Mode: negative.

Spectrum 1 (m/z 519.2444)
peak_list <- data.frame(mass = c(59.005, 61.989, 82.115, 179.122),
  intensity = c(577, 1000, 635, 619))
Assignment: Best ion formula, uncertain: C24H39O12-. Another ion of the same compound would help confirm this. Some main peaks are unassigned, so the spectrum may be mixed. The spectrum may be mixed. Elutes at 13 s. Collision energy 30.

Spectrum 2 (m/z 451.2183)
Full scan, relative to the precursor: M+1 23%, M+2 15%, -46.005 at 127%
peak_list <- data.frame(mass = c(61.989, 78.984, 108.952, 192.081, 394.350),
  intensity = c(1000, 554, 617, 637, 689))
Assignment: Best ion formula, uncertain: C20H35O11-. Another ion of the same compound would help confirm this. Some main peaks are unassigned, so the spectrum may be mixed. Elutes at 20 s. Collision energy 30.

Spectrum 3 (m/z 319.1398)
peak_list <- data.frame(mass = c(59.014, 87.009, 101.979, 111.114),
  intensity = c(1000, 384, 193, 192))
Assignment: Best ion formula, uncertain: C14H23O8-. The spectrum may be mixed. Elutes at 30 s. Collision energy 30.
Peak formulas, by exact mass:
- 59.014: C2H3O2-
- 87.009: C3H3O3-

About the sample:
Sample origin: Caenorhabditis elegans
MS platform: Thermo Orbitrap ID-X Tribrid
Medium: NGM plates with OP50, 51 mM NaCl
Method: negative mode lipidomics, C18
Material: whole worms (day 1 adults)
Genotype: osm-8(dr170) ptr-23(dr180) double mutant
Time: day 1 adult
Run details: sample source: C.Elegans tissue
Project: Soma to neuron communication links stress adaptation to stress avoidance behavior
